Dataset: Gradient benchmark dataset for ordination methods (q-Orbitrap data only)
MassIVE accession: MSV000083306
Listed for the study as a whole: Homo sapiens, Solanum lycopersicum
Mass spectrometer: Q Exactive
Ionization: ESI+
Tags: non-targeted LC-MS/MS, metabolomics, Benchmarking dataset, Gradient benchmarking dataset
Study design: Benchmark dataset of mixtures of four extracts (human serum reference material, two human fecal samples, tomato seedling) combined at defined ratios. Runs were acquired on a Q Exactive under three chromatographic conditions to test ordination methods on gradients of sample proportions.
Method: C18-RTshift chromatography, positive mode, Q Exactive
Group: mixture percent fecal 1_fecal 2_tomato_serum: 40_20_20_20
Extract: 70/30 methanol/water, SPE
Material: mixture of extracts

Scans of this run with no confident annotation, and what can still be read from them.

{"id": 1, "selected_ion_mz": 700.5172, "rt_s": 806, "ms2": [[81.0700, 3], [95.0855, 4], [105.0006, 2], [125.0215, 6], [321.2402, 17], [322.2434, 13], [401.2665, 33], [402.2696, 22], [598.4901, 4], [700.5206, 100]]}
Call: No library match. Formula: undetermined. Small ions: 95.0855 C7H11+, 81.0700 C6H9+.

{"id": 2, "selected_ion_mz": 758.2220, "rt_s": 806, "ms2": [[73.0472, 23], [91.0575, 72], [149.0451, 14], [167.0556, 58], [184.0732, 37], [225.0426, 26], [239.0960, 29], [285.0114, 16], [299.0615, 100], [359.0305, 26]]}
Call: Reads as siloxane background ion.

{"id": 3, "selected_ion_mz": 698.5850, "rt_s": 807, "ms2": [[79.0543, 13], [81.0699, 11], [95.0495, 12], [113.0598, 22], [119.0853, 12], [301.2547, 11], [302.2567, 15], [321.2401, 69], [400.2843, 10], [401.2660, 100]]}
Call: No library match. Formula: undetermined. Small ions: 119.0853 C9H11+, 113.0598 C6H9O2+, 95.0495 C6H7O+, 81.0699 C6H9+, 79.0543 C6H7+.
